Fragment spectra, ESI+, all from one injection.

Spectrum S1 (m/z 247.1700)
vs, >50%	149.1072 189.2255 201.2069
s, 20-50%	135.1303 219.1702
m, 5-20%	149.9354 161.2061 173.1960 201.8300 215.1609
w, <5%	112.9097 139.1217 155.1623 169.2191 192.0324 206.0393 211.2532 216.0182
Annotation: The ion is C16H23O2+. This scan alone may not settle the call. Observed at 8.3 min.

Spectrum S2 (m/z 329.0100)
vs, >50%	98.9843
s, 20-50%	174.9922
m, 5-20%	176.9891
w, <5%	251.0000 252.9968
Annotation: Ranked ion formulas (unconfirmed): C11H10ClN4O4S+ (100% of fragment height). Observed at 8.4 min.

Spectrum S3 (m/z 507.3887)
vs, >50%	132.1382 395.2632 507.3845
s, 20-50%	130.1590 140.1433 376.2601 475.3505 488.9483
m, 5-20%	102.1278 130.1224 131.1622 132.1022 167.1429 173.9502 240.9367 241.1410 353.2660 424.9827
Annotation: Small ions: 140.1433 C9H18N+, 132.1382 C7H18NO+, 132.1022 C6H14NO2+, 130.1590 C8H20N+, 102.1278 C6H16N+. Observed at 8.7 min.

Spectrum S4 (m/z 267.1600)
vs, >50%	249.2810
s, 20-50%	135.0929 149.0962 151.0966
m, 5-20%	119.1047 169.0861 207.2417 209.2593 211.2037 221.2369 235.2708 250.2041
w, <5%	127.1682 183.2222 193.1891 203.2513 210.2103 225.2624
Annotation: Tentative composition C15H23O4+. This scan alone may not settle the call. Some main peaks are unassigned, so the spectrum may be mixed. Observed at 8.7 min.

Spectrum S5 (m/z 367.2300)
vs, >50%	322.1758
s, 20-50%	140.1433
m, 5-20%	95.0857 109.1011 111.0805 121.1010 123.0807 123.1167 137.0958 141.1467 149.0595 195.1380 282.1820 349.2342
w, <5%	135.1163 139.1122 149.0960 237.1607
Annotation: Small ions: 140.1433 C9H18N+, 123.1167 C9H15+, 123.0807 C8H11O+, 121.1010 C9H13+, 109.1011 C8H13+, 95.0857 C7H11+. Observed at 8.8 min.

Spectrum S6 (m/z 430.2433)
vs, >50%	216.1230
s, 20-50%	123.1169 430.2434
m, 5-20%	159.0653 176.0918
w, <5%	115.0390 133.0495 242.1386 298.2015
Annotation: Likely COC(=O)CCC(=O)OCCN1C(C)(C)CC(OC(=O)CCC(=O)OC)CC1(C)C (C21H35NO8, [M+H]+). Likely class: Carboxylic acids and derivatives. Confidence 0.76. Observed at 8.8 min.
Annotated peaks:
m/z 115.0390 C5H7O3+ (piece *C(=O)CCC(=O)OC)
m/z 123.1169 C9H15+
m/z 159.0653 C7H11O4+ (piece *CCOC(=O)CCC(=O)OC)
m/z 176.0918 C7H14NO4+
m/z 216.1230 C10H18NO4+
m/z 242.1386 C12H20NO4+
m/z 430.2434 precursor
Chance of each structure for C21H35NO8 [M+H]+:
0.76 COC(=O)CCC(=O)OCCN1C(C)(C)CC(OC(=O)CCC(=O)OC)CC1(C)C
0.24 none of these

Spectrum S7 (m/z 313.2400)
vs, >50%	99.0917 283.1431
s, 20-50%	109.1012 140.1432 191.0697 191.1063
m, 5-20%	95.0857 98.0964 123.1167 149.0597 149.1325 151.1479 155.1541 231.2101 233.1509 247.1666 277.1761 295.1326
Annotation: Small ions: 155.1541 C9H19N2+, 151.1479 C11H19+, 149.1325 C11H17+, 140.1432 C9H18N+, 123.1167 C9H15+, 109.1012 C8H13+, 99.0917 C5H11N2+, 98.0964 C6H12N+, 95.0857 C7H11+. Observed at 9.0 min.

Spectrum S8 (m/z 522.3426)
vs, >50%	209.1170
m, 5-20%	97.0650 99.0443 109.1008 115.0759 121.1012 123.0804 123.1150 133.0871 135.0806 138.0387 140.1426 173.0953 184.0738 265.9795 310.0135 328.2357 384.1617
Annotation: Small ions: 140.1426 C9H18N+, 135.0806 C9H11O+, 121.1012 C9H13+, 115.0759 C6H11O2+, 109.1008 C8H13+, 99.0443 C5H7O2+, 97.0650 C6H9O+. Observed at 9.0 min.

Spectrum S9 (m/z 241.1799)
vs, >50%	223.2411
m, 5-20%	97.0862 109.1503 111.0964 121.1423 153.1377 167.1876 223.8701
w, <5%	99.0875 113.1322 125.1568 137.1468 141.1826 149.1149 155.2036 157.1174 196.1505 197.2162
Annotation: The ion is C14H25O3+. This scan alone may not settle the call. Some main peaks are unassigned, so the spectrum may be mixed. Observed at 9.1 min.

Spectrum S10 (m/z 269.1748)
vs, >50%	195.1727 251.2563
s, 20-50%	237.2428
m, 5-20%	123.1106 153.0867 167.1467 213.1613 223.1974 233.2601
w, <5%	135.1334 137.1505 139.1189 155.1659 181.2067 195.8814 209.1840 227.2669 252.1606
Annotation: The ion is C15H25O4+. This scan alone may not settle the call. Some main peaks are unassigned, so the spectrum may be mixed. Observed at 9.1 min.

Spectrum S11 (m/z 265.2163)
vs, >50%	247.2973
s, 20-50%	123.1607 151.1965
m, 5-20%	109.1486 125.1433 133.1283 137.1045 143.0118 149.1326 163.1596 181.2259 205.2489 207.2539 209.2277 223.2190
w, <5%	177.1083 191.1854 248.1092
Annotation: The ion is C17H29O2+. This scan alone may not settle the call. Some main peaks are unassigned, so the spectrum may be mixed. Observed at 9.2 min.

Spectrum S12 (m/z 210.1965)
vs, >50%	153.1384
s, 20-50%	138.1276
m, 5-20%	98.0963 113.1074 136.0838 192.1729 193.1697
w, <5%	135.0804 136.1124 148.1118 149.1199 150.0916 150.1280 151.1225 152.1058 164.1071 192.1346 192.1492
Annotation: Likely formula C12H23N3 ([M+H]+, ion C12H24N3+). Confidence 0.83. Observed at 9.2 min.
Annotated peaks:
m/z 98.0963 C6H12N+
m/z 113.1074 C6H13N2+ (loss of C6H11N)
m/z 136.1124 C9H14N+ (loss of C3H10N2)
m/z 138.1276 C9H16N+ (loss of C3H8N2)
m/z 153.1384 C9H17N2+ (loss of C3H7N)
m/z 193.1697 C12H21N2+ (loss of NH3)

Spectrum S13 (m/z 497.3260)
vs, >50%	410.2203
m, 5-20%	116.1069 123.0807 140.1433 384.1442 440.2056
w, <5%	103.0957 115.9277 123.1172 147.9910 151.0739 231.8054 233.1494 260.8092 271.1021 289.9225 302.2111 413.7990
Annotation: Small ions: 140.1433 C9H18N+, 123.0807 C8H11O+. Observed at 9.3 min.

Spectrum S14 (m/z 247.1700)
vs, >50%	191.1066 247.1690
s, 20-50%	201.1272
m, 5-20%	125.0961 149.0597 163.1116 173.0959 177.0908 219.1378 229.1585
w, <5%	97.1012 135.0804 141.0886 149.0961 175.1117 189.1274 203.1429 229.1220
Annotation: Likely formula C16H22O2 ([M+H]+, ion C16H23O2+). Confidence 0.77. Observed at 9.4 min.
Annotated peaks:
m/z 97.1012 C7H13+
m/z 125.0961 C8H13O+
m/z 149.0597 C9H9O2+ (loss of C7H14)
m/z 163.1116 C11H15O+ (loss of C5H8O)
m/z 173.0959 C12H13O+ (loss of C4H10O)
m/z 175.1117 C12H15O+ (loss of C4H8O)
m/z 177.0908 C11H13O2+ (loss of C5H10)
m/z 191.1066 C12H15O2+ (loss of C4H8)
m/z 201.1272 C14H17O+ (loss of C2H6O)
m/z 203.1429 C14H19O+ (loss of C2H4O)
m/z 219.1378 C14H19O2+ (loss of C2H4)
m/z 229.1585 C16H21O+ (loss of H2O)
m/z 247.1690 precursor

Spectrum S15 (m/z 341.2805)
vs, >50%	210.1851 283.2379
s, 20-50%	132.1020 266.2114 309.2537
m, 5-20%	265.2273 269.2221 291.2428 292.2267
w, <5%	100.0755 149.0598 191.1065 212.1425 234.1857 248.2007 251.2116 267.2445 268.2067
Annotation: Neutral losses: CH4O to 309.2537. Ranked ion formulas (unconfirmed): C19H37N2O3+ (88% of fragment height). Observed at 9.4 min.

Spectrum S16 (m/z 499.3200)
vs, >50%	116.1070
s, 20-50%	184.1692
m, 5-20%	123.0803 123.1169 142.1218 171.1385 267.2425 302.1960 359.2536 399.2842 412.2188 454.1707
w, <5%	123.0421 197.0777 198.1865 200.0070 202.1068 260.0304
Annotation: Small ions: 171.1385 C10H19O2+, 123.1169 C9H15+. Observed at 9.6 min.

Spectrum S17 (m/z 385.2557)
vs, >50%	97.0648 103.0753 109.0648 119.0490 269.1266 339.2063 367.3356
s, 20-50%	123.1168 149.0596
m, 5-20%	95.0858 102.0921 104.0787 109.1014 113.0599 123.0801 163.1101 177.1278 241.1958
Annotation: Small ions: 123.1168 C9H15+, 113.0599 C6H9O2+, 109.1014 C8H13+, 102.0921 C5H12NO+, 95.0858 C7H11+. Observed at 9.7 min.

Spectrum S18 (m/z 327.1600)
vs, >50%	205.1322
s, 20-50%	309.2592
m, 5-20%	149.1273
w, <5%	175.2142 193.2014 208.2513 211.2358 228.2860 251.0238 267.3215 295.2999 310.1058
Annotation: The ion is C20H23O4+. This scan alone may not settle the call. Some main peaks are unassigned, so the spectrum may be mixed. Observed at 9.7 min.

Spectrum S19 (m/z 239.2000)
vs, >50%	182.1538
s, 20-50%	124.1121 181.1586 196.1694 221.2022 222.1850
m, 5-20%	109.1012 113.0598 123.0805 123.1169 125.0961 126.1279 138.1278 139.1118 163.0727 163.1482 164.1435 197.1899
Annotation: Likely formula C15H26O2 ([M+H]+, ion C15H27O2+). Observed at 9.7 min.

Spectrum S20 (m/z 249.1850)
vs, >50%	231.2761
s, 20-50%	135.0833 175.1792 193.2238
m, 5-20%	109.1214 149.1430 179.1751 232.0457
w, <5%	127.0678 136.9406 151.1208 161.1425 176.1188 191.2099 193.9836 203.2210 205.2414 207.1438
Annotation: The ion is C16H25O2+. This scan alone may not settle the call. Some main peaks are unassigned, so the spectrum may be mixed. Observed at 9.9 min.

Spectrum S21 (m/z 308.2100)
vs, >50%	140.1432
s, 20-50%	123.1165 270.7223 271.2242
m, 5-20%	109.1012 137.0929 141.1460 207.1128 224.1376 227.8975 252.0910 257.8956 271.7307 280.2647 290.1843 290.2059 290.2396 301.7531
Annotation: Small ions: 140.1432 C9H18N+, 123.1165 C9H15+, 109.1012 C8H13+. Observed at 9.9 min.

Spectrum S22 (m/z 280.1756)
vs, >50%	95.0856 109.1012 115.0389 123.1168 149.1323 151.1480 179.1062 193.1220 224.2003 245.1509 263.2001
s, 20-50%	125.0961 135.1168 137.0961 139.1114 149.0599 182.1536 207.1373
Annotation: Ranked ion formulas (unconfirmed): C12H26NO6+ (75% of fragment height). Observed at 9.9 min.

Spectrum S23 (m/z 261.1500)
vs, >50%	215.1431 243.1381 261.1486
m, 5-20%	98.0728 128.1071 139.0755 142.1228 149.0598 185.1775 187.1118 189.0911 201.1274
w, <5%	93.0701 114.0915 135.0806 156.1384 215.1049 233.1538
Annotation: Likely formula C16H20O3 ([M+H]+, ion C16H21O3+). Confidence 0.84. Observed at 9.9 min.
Annotated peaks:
m/z 139.0755 C8H11O2+
m/z 149.0598 C9H9O2+
m/z 187.1118 C13H15O+ (loss of C3H6O2)
m/z 189.0911 C12H13O2+ (loss of C4H8O)
m/z 201.1274 C14H17O+ (loss of C2H4O2)
m/z 215.1431 C15H19O+ (loss of CH2O2)
m/z 233.1538 C15H21O2+ (loss of CO)
m/z 243.1381 C16H19O2+ (loss of H2O)
m/z 261.1486 precursor

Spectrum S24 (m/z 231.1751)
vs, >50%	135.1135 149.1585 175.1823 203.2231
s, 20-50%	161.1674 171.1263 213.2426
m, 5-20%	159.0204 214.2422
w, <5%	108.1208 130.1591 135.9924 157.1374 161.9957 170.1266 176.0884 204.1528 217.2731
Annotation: The ion is C16H23O+. This scan alone may not settle the call. Some main peaks are unassigned, so the spectrum may be mixed. Observed at 10.0 min.

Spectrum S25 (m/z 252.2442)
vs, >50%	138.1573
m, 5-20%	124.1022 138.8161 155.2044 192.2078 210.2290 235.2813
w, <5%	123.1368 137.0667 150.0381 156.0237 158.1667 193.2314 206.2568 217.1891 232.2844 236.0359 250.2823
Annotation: The ion is C15H30N3+. This scan alone may not settle the call. Some main peaks are unassigned, so the spectrum may be mixed. Observed at 10.0 min.

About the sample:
Source: Homo sapiens
Instrument: LTQ Orbitrap Velos
Sample: material: primary human airway epithelial cells; method: lipidomics LC-MS/MS positive mode, HSS T3 column, LTQ Orbitrap Velos; treatment: icMERS-CoV infection; time: 12 h
Title: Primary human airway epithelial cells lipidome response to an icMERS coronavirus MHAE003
